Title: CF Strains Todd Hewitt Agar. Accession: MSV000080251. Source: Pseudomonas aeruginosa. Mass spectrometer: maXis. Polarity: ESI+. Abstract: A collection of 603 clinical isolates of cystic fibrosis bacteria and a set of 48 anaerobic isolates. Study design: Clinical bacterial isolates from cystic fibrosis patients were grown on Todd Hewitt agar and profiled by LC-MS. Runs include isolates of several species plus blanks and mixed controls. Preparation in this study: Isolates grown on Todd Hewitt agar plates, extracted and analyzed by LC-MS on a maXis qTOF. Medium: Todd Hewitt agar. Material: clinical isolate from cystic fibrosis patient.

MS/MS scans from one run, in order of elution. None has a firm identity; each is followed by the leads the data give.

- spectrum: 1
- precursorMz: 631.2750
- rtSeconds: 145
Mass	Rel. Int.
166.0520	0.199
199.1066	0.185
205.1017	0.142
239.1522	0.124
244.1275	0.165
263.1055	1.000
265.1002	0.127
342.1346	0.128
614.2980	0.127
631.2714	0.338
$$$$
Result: C26H43N6O10S+; most likely C26H42N6O10S as [M+H]+. No structure assigned. A better scan would help confirm this. Confidence 0.86.
Structure candidates for C26H42N6O10S [M+H]+, most likely first: CS(=O)CCC(NC(=O)C1CCCN1C(=O)C(CCC(=O)O)NC(=O)C(CCCCN)NC(=O)C1CCC(=O)N1)C(=O)O (in silico): 0.19; something else: 0.81
Peak assignments: m/z 166.0520 C5H12NO3S+; m/z 199.1066 C9H15N2O3+; m/z 205.1017 C16H13+; m/z 244.1275 C10H18N3O4+; m/z 631.2714 C26H43N6O10S+ precursor

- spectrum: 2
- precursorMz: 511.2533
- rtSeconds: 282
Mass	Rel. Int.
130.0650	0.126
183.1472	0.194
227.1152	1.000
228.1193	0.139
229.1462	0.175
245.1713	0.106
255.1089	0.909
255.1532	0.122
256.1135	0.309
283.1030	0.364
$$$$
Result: C27H35N4O6+; most likely C27H34N4O6 as [M+H]+. No structure assigned. A better scan would help confirm this. Confidence 0.85.
Peak assignments: m/z 130.0650 C9H8N+; m/z 183.1472 C10H19N2O+; m/z 255.1089 C10H15N4O4+; m/z 255.1532 C9H23N2O6+; m/z 283.1030 C11H15N4O5+

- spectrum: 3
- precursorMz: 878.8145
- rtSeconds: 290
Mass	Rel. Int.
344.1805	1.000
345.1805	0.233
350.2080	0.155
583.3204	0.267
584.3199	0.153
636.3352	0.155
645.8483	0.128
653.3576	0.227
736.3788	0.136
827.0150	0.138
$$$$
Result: Best ion formula, uncertain: C55H108NO6+. Some main peaks are unassigned, so the spectrum may be mixed.

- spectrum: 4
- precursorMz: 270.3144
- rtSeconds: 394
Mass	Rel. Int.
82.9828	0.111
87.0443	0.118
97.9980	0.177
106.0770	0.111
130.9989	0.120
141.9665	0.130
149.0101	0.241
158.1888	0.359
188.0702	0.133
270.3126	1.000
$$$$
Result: Best ion formula, uncertain: C18H40N+.

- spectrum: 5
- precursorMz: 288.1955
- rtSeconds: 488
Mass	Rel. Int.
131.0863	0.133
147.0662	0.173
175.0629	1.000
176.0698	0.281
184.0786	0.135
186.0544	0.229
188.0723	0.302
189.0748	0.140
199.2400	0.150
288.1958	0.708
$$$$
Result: Best ion formula, uncertain: C18H26NO2+. A better scan would help confirm this. Confidence 0.90.
Peak assignments: m/z 131.0863 C10H11+; m/z 176.0698 C10H10NO2+; m/z 288.1958 C18H26NO2+ precursor

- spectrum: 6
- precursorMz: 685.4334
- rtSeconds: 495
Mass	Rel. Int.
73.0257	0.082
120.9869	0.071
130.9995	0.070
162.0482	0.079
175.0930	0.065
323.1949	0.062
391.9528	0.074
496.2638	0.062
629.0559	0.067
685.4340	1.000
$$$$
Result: Composition C42H63NaO4P+; not identified further. Another ion of the same compound would help confirm this.

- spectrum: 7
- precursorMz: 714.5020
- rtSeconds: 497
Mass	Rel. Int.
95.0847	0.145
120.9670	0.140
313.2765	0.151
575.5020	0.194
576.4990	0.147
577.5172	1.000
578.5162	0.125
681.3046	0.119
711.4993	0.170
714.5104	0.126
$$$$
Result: Best ion formula, uncertain: C39H73NO8P+. A better scan would help confirm this. Confidence 0.69.
Peak assignments: m/z 95.0847 C7H11+; m/z 120.9670 C2H2O4P+; m/z 575.5020 C37H67O4+; m/z 576.4990 C36H66NO4+; m/z 577.5172 C37H69O4+; m/z 714.5104 C39H73NO8P+ precursor

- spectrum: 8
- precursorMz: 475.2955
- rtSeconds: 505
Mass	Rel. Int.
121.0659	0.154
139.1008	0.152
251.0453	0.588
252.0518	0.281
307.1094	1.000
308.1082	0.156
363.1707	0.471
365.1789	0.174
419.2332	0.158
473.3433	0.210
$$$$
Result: Best ion formula, uncertain: C28H44O4P+. A better scan would help confirm this. Confidence 0.81.
Structure candidates for C28H43O4P [M+H]+, most likely first: bis(4-tert-butylphenyl) 2-ethylhexyl phosphate, CCCCC(CC)COP(=O)(Oc1ccc(C(C)(C)C)cc1)Oc1ccc(C(C)(C)C)cc1: 0.15; CC(C)(C)CC(C)(C)c1ccc(OP(=O)(O)Oc2ccc(C(C)(C)CC(C)(C)C)cc2)cc1: 0.13; bis(2,4-ditert-butylphenyl) hydrogen phosphate, CC(C)(C)c1ccc(OP(=O)(O)Oc2ccc(C(C)(C)C)cc2C(C)(C)C)c(C(C)(C)C)c1: 0.07; bis(4-octylphenyl) hydrogen phosphate, CCCCCCCCc1ccc(OP(=O)(O)Oc2ccc(CCCCCCCC)cc2)cc1: 0.04; something else: 0.61
Peak assignments: m/z 251.0453 C12H12O4P+; m/z 307.1094 C16H20O4P+; m/z 363.1707 C20H28O4P+; m/z 419.2332 C24H36O4P+

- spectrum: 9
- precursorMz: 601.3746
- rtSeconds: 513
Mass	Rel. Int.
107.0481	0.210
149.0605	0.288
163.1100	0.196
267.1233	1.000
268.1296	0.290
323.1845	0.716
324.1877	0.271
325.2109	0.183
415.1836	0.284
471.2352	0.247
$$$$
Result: C35H53O8+; most likely C35H52O8 as [M+H]+. No structure assigned. Class: Benzene and substituted derivatives. A better scan would help confirm this. Confidence 0.74.
Peak assignments: m/z 107.0481 C7H7O+; m/z 149.0605 C9H9O2+; m/z 163.1100 C11H15O+; m/z 267.1233 C14H19O5+; m/z 323.1845 C18H27O5+; m/z 471.2352 C27H35O7+

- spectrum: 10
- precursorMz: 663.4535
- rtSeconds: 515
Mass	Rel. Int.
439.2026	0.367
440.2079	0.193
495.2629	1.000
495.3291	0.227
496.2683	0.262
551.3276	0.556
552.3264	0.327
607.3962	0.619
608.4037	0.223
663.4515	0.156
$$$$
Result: C42H64O4P+; most likely C42H63O4P as [M+H]+. No structure assigned.

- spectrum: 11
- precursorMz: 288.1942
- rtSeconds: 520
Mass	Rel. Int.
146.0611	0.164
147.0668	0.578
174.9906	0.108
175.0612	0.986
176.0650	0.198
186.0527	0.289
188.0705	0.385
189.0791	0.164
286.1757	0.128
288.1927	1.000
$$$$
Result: Best ion formula, uncertain: C18H26NO2+. Confidence 0.81.
Peak assignments: m/z 188.0705 C11H10NO2+; m/z 288.1927 C18H26NO2+ precursor

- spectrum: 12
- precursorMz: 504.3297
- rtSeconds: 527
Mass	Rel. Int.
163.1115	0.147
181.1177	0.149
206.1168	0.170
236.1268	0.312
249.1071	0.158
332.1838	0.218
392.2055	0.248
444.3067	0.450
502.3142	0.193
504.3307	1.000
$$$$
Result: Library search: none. No confident formula. Neutral losses: C2H4O2 to 444.3067.

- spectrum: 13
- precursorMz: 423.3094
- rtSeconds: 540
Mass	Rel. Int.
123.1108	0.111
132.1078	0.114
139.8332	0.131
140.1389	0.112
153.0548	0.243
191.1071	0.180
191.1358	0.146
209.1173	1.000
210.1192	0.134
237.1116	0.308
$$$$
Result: Best ion formula, uncertain: C25H43O5+.

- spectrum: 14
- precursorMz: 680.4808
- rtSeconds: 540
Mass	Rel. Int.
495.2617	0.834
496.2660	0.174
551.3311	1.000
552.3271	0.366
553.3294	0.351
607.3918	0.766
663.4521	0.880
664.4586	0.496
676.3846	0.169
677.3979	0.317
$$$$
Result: Best ion formula, uncertain: C42H67NO4P+. Confidence 0.57.
Peak assignments: m/z 495.2617 C30H40O4P+; m/z 551.3311 C34H48O4P+; m/z 607.3918 C38H56O4P+; m/z 663.4521 C42H64O4P+

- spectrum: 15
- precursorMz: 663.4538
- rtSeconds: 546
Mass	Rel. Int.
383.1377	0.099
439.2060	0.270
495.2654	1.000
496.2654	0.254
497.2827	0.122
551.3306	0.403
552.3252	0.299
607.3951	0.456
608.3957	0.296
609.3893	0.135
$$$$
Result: C42H64O4P+; most likely C42H63O4P as [M+H]+. No structure assigned. Confidence 0.78.
Structure candidates for C42H63O4P [M+H]+, most likely first: Tris(2,4-di-tert-butylphenyl)phosphate, CC(C)(C)c1ccc(OP(=O)(Oc2ccc(C(C)(C)C)cc2C(C)(C)C)Oc2ccc(C(C)(C)C)cc2C(C)(C)C)c(C(C)(C)C)c1: 0.21; tris(2,6-ditert-butylphenyl) phosphate, CC(C)(C)c1cccc(C(C)(C)C)c1OP(=O)(Oc1c(C(C)(C)C)cccc1C(C)(C)C)Oc1c(C(C)(C)C)cccc1C(C)(C)C: 0.06; something else: 0.73
Peak assignments: m/z 383.1377 C22H24O4P+; m/z 495.2654 C30H40O4P+; m/z 497.2827 C30H42O4P+; m/z 551.3306 C34H48O4P+

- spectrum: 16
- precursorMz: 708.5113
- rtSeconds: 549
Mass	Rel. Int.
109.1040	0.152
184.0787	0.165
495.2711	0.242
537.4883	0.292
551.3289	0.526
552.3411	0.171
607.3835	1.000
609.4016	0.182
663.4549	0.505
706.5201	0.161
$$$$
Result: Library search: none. No confident formula. Neutral losses: C2H7N to 663.4549.

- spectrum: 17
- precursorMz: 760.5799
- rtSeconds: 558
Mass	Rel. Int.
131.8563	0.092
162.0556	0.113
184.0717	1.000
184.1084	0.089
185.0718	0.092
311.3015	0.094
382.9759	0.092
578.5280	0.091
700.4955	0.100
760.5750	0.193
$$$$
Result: Probably PC 34:1, C42H82NO8P, as [M+H]+. Confidence 0.90.
Peak assignments: m/z 162.0556 C9H8NO2+; m/z 184.0717 C5H15NO4P+; m/z 184.1084 C6H19NO3P+; m/z 760.5750 C42H83NO8P+ precursor

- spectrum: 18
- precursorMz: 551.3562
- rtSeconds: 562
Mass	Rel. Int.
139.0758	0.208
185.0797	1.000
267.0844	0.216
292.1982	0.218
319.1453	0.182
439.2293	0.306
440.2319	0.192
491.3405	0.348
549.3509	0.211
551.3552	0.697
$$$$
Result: Best ion formula, uncertain: C29H52NaO8+. A better scan would help confirm this. Confidence 0.67.
Peak assignments: m/z 139.0758 C8H11O2+; m/z 185.0797 C9H13O4+; m/z 439.2293 C21H36NaO8+; m/z 551.3552 C29H52NaO8+ precursor

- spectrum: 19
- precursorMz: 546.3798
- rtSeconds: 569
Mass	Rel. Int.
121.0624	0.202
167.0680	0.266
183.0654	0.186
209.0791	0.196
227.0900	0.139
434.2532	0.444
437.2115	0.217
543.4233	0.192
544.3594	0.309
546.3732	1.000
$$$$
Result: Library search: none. No confident formula.

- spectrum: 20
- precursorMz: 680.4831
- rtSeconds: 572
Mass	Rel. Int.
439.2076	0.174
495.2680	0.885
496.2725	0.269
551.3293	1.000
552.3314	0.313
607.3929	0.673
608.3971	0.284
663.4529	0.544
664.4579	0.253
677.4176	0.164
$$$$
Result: Likely Tris(2,4-di-tert-butylphenyl)phosphate, CC(C)(C)c1ccc(OP(=O)(Oc2ccc(C(C)(C)C)cc2C(C)(C)C)Oc2ccc(C(C)(C)C)cc2C(C)(C)C)c(C(C)(C)C)c1 (C42H63O4P, [M+NH4]+). A better scan would help confirm this. Confidence 0.73.
Structure candidates for C42H63O4P [M+NH4]+, most likely first: Tris(2,4-di-tert-butylphenyl)phosphate, CC(C)(C)c1ccc(OP(=O)(Oc2ccc(C(C)(C)C)cc2C(C)(C)C)Oc2ccc(C(C)(C)C)cc2C(C)(C)C)c(C(C)(C)C)c1: 0.73; something else: 0.27
Peak assignments: m/z 495.2680 C30H40O4P+; m/z 551.3293 C34H48O4P+; m/z 607.3929 C38H56O4P+; m/z 663.4529 C42H64O4P+

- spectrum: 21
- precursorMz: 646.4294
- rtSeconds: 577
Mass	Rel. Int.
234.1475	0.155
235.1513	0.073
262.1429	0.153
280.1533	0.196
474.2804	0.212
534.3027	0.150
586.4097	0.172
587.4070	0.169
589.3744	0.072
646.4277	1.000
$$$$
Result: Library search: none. No confident formula. Neutral losses: C2H4O2 to 586.4097.

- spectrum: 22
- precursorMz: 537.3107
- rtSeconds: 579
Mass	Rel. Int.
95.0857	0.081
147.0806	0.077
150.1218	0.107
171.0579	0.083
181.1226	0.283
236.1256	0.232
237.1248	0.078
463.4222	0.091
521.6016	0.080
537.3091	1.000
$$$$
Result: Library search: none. No confident formula. Fragments with one fitting formula: 95.0857 C7H11+.

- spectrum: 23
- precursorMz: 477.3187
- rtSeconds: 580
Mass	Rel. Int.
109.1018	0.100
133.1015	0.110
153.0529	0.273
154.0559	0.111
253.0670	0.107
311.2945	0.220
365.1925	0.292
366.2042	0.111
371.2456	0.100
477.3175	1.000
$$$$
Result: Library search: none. No confident formula. Fragments with one fitting formula: 133.1015 C10H13+, 109.1018 C8H13+.

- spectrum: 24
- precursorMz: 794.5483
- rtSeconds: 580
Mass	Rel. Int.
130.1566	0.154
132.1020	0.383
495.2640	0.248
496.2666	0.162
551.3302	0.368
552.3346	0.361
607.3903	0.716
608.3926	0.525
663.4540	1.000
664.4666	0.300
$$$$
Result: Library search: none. No confident formula.

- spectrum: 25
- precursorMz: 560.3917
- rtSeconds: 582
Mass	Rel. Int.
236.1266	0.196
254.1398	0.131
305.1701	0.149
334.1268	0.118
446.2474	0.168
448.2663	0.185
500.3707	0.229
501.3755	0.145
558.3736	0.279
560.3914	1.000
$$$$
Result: C31H55NNaO6+; most likely C31H55NO6 as [M+Na]+. No structure assigned. A better scan would help confirm this. Confidence 0.77.
Peak assignments: m/z 254.1398 C13H20NO4+; m/z 305.1701 C16H26NaO4+; m/z 334.1268 C15H21NNaO6+; m/z 446.2474 C23H37NNaO6+; m/z 448.2663 C23H39NNaO6+; m/z 560.3914 C31H55NNaO6+ precursor

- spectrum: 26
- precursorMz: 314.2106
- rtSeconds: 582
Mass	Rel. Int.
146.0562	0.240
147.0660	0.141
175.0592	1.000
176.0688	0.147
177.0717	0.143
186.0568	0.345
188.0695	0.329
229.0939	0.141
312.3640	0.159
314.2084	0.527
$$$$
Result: C20H28NO2+; most likely C20H27NO2 as [M+H]+. No structure assigned. Some main peaks are unassigned, so the spectrum may be mixed.

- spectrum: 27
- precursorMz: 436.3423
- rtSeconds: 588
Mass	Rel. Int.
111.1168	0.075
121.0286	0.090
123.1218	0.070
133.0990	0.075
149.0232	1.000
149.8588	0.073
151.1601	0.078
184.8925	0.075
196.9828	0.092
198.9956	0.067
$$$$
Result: Best ion formula, uncertain: C26H46NO4+. Confidence 0.78.
Peak assignments: m/z 111.1168 C8H15+; m/z 121.0286 C7H5O2+; m/z 149.0232 C8H5O3+

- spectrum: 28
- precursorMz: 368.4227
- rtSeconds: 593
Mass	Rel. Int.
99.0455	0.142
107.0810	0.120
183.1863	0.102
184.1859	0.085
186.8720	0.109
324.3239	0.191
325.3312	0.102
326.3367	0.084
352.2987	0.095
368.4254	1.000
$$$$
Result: Best ion formula, uncertain: C25H54N+. A better scan would help confirm this.

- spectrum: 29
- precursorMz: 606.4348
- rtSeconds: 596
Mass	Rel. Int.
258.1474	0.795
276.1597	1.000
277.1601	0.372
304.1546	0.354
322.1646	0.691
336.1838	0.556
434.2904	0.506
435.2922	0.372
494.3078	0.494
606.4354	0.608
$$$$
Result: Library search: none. No confident formula.

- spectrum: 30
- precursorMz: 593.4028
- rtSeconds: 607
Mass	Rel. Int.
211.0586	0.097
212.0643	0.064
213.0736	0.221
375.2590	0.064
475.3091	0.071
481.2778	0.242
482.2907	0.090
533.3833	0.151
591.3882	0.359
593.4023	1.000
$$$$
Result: Best ion formula, uncertain: C32H58NaO8+. A better scan would help confirm this.
